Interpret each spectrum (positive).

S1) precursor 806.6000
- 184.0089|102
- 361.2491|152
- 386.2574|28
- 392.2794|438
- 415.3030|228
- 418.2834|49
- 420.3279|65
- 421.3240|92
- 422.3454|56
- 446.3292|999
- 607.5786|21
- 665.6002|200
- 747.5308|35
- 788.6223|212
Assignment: Tentative composition C47H85NO7P+. A better scan would help confirm this. Elutes at 3186 s.

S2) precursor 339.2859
- 93.0692|204 "C7H9+"
- 95.0848|676 "C7H11+"
- 97.0640|113 "C6H9O+"
- 97.1004|540 "C7H13+"
- 107.0846|235 "C8H11+"
- 109.1003|447 "C8H13+"
- 111.0796|100 "C7H11O+"
- 111.1158|209 "C8H15+"
- 121.1001|531 "C9H13+"
- 123.1158|172 "C9H15+"
- 125.0950|92 "C8H13O+"
- 135.1156|520 "C10H15+"
- 139.1105|99 "C9H15O+"
- 149.1311|246 "C11H17+ loss of C10H22O3"
- 163.1466|103 "C12H19+ loss of C9H20O3"
- 247.2397|91 "C18H31+ loss of C3H8O3"
- 265.2508|84 "C18H33O+ loss of C3H6O2"
- 339.2865|999 "precursor"
Assignment: Ion C21H39O3+, likely [M+H-H2O]+ of C21H40O4; structure open. Elutes at 3204 s.

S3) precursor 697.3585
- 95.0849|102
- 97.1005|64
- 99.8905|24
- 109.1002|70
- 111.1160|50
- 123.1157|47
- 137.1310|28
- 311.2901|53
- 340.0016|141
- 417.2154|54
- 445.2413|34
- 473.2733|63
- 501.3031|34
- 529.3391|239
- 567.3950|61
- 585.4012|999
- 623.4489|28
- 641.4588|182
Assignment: Small ions: 111.1160 C8H15+, 109.1002 C8H13+, 97.1005 C7H13+, 95.0849 C7H11+. Elutes at 3205 s.

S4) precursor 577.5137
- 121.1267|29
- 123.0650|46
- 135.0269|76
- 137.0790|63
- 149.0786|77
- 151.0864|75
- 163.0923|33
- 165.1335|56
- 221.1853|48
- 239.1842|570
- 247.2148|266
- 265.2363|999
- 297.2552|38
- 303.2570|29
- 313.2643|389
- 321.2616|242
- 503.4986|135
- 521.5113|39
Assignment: Ion formula C37H69O4+; adduct and structure open. A better scan would help confirm this. Elutes at 3216 s.

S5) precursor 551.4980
- 95.0848|595 "C7H11+"
- 97.1005|205 "C7H13+"
- 99.1162|13
- 109.1003|431 "C8H13+"
- 111.1159|72 "C8H15+"
- 123.1158|236 "C9H15+"
- 125.1314|48 "C9H17+"
- 137.1312|125 "C10H17+"
- 151.1467|46 "C11H19+"
- 165.1628|34 "C12H21+"
- 211.2039|17
- 221.2247|50 "C16H29+"
- 239.2350|267 "C16H31O+"
- 383.1371|36
- 439.1996|146
- 495.2614|274
- 551.4990|999 "precursor"
Assignment: Ion formula C35H67O4+; adduct and structure open. Elutes at 3218 s.

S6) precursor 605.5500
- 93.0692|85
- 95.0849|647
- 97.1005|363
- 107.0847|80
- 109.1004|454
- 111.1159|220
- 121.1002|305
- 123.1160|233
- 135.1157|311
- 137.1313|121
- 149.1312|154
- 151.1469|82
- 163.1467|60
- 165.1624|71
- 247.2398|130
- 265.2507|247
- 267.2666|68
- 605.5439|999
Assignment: Small ions: 165.1624 C12H21+, 163.1467 C12H19+, 151.1469 C11H19+, 149.1312 C11H17+, 137.1313 C10H17+, 135.1157 C10H15+, 123.1160 C9H15+, 121.1002 C9H13+, 111.1159 C8H15+, 109.1004 C8H13+, 107.0847 C8H11+, 97.1005 C7H13+, 95.0849 C7H11+, 93.0692 C7H9+. Elutes at 3225 s.

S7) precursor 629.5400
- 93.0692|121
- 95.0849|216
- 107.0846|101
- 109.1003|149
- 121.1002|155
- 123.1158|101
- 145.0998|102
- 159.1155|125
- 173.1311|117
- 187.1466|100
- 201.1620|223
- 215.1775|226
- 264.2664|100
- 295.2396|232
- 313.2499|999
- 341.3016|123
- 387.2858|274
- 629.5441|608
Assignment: Formula candidates: C36H73N2O6+ 0.66. Assuming C36H73N2O6+: peaks explained: 341.3016 C21H41O3+, 313.2499 C22H33O+, 295.2396 C22H31+, 264.2664 C18H34N+, 215.1775 C16H23+, 201.1620 C15H21+, 187.1466 C14H19+, 173.1311 C13H17+, 159.1155 C12H15+, 145.0998 C11H13+, 123.1158 C9H15+, 121.1002 C9H13+, 109.1003 C8H13+, 107.0846 C8H11+, 95.0849 C7H11+, 93.0692 C7H9+. Elutes at 3234 s.

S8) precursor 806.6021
- 91.0535|34
- 93.0692|55 "C7H9+"
- 95.0848|53 "C7H11+"
- 107.0846|33
- 109.1004|24
- 117.0689|26
- 119.0845|50 "C9H11+"
- 121.1001|41 "C9H13+"
- 131.0844|36
- 133.1000|38
- 135.1156|27
- 145.0999|31
- 147.1155|25
- 184.0719|999 "C5H15NO4P+"
- 322.3443|114 "C22H44N+"
- 361.2705|34
- 387.2857|692 "C25H39O3+"
- 420.3200|195 "C22H47NO4P+"
Assignment: Tentative composition C47H85NO7P+. Elutes at 3246 s.

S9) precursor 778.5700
- 93.0691|22
- 95.0848|38
- 120.9652|52
- 121.1006|30
- 131.0848|20
- 133.0997|23
- 164.0070|81
- 184.0719|999 "C5H15NO4P+"
- 185.0753|274
- 186.0762|257
- 187.0793|58
- 294.3129|49 "C20H40N+"
- 387.2859|202 "C25H39O3+"
- 392.2874|55
- 637.5494|30
- 654.6072|29
- 735.5212|26
Assignment: Tentative composition C45H81NO7P+. A better scan would help confirm this. Elutes at 3264 s.

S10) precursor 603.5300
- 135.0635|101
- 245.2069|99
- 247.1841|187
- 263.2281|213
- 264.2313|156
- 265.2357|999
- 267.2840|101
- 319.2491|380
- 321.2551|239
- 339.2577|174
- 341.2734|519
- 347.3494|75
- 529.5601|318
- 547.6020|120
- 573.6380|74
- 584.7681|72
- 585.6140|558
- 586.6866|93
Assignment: Tentative composition C39H71O4+. Much of the strong signal is not assigned to this ion. Elutes at 3274 s.

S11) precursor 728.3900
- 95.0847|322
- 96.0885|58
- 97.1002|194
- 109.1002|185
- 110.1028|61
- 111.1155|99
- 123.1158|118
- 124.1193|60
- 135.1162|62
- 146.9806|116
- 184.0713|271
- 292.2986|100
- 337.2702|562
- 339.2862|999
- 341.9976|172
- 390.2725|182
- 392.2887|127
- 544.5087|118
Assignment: Small ions: 135.1162 C10H15+, 123.1158 C9H15+, 111.1155 C8H15+, 109.1002 C8H13+, 97.1002 C7H13+, 95.0847 C7H11+. Elutes at 3277 s.

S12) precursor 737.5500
- 95.0846|33
- 110.1217|26
- 111.8604|25
- 146.9801|91
- 155.0092|112 "C3H8O5P+"
- 184.0717|999 "C5H15NO4P+"
- 185.0749|329
- 186.0761|247
- 199.8772|22
- 211.0358|32
- 236.2151|24
- 259.7585|32
- 432.4955|28
- 452.2950|27
- 507.0450|24
Assignment: Probably SM 37:5;O2, C42H77N2O6P, as [M+H]+. Elutes at 3335 s.

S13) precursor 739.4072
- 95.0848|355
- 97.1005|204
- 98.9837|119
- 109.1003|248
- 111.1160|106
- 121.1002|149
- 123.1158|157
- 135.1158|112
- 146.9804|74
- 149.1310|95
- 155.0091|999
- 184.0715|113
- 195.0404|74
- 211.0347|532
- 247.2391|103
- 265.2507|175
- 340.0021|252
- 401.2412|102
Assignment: Small ions: 149.1310 C11H17+, 135.1158 C10H15+, 123.1158 C9H15+, 121.1002 C9H13+, 111.1160 C8H15+, 109.1003 C8H13+, 97.1005 C7H13+, 95.0848 C7H11+. Elutes at 3379 s.

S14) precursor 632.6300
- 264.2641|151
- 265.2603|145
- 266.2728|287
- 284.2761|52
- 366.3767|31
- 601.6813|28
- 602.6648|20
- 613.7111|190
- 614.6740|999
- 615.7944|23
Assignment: Ion formula C42H82NO2+; adduct and structure open. A better scan would help confirm this. Much of the strong signal is not assigned to this ion. Elutes at 3447 s.

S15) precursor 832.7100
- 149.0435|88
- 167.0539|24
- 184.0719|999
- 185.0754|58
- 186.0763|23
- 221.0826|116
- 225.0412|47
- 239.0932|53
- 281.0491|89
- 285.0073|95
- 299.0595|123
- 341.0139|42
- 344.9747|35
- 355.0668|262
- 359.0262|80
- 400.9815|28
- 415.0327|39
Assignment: Reads as siloxane background ion. Elutes at 3503 s.

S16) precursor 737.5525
- 146.9804|48
- 151.0862|32
- 155.0089|97 "C3H8O5P+"
- 181.8333|31
- 184.0719|999 "C5H15NO4P+"
- 184.9558|27
- 185.0752|334
- 186.0764|218
- 190.1049|33
- 195.0026|38
- 201.0836|36
- 211.0346|62 "C6H12O6P+"
- 235.7804|34
- 334.3386|42
- 522.7344|33
- 551.1150|30
- 701.7921|31
Assignment: Probably SM 37:5;O2, C42H77N2O6P, as [M+H]+. Elutes at 3504 s.

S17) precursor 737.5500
- 109.1000|33
- 146.9801|48
- 155.0092|95 "C3H8O5P+"
- 184.0484|28
- 184.0720|999 "C5H15NO4P+"
- 185.0755|292
- 186.0765|225
- 211.0347|55 "C6H12O6P+"
- 244.8831|26
- 268.1432|27
- 324.2816|26
- 369.8702|32
- 377.2598|28
- 468.5396|35
- 615.7042|29
- 645.0988|27
- 681.5356|38
- 684.8935|29
Assignment: Probably SM 37:5;O2, C42H77N2O6P, as [M+H]+. Elutes at 3569 s.

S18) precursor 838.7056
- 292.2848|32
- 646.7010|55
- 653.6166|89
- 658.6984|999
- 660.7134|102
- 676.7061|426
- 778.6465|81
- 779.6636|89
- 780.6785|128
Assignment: Ion formula C50H96NO8+; adduct and structure open. A better scan would help confirm this. Elutes at 3596 s.

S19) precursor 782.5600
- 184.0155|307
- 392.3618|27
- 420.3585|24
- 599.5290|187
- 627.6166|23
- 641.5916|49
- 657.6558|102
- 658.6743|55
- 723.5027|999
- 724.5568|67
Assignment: Tentative composition C42H82NNaO8P+. A better scan would help confirm this. Much of the strong signal is not assigned to this ion. Elutes at 3599 s.

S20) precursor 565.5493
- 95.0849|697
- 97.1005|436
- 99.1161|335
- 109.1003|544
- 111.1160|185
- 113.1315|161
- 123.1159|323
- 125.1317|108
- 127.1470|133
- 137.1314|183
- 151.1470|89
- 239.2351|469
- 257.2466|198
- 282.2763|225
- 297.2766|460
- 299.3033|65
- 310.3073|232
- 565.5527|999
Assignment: Small ions: 151.1470 C11H19+, 137.1314 C10H17+, 127.1470 C9H19+, 125.1317 C9H17+, 123.1159 C9H15+, 113.1315 C8H17+, 111.1160 C8H15+, 109.1003 C8H13+, 99.1161 C7H15+, 97.1005 C7H13+, 95.0849 C7H11+. Formula candidates: C37H73O3+ 0.32. Elutes at 3608 s.

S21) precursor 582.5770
- 176.1280|50
- 198.8061|52
- 298.3078|484 "C19H40NO+"
- 311.2914|424 "C20H39O2+"
- 524.2953|44
- 582.5762|999 "precursor"
Assignment: A weak lead: Cer 37:0;O2, C37H75NO3, [M+H]+. Elutes at 3613 s.

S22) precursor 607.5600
- 95.0848|543 "C7H11+"
- 97.1004|320 "C7H13+"
- 109.1003|396 "C8H13+"
- 111.1157|150 "C8H15+"
- 121.0999|30 "C9H13+"
- 123.1158|237 "C9H15+"
- 125.1302|37
- 135.1159|31 "C10H15+"
- 137.1309|132 "C10H17+"
- 151.1469|42 "C11H19+"
- 165.1616|21
- 249.2563|56 "C18H33+"
- 266.2811|21
- 267.2660|127 "C18H35O+"
- 439.2000|55
- 495.2604|284
- 551.3228|53
- 607.5596|999 "precursor"
Assignment: Ion C39H75O4+, likely [M+H-H2O]+ of C39H76O5; structure open. Elutes at 3617 s.

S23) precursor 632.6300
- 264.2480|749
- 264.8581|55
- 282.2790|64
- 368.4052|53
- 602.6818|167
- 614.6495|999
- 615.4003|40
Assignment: Ion formula C42H82NO2+; adduct and structure open. A better scan would help confirm this. Much of the strong signal is not assigned to this ion. Elutes at 3640 s.

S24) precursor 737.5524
- 153.9857|48
- 155.0096|123 "C3H8O5P+"
- 184.0719|999 "C5H15NO4P+"
- 185.0755|314
- 186.0761|236
- 239.8005|46
- 273.0243|43 "C9H10N2O6P+"
- 321.0690|52
- 366.9529|47
- 406.4509|49
- 455.7044|46
- 457.7377|51
- 475.9681|42
- 610.8869|51
- 692.6136|59
Assignment: Probably SM 37:5;O2, C42H77N2O6P, as [M+H]+. Elutes at 3647 s.

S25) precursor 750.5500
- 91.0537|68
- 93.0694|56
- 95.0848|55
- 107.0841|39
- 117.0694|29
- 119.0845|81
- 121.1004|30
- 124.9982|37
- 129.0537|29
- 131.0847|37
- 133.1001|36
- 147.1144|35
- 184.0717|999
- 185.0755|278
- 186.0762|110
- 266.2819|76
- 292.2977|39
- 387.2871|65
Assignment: Small ions: 119.0845 C9H11+, 95.0848 C7H11+, 93.0694 C7H9+, 91.0537 C7H7+. Elutes at 3650 s.

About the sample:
Organism or sample type: Homo sapiens
Mass spectrometer: LTQ Orbitrap Velos
Preparation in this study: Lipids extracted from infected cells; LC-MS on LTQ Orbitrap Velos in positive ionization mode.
Material: cells
Strain: 2B4
Treatment: icSARS-CoV infection
Time: 36 h post-infection
Method: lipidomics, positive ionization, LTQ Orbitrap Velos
Dose: MOI 5
Study: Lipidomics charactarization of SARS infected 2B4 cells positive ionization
Keywords: proteomics
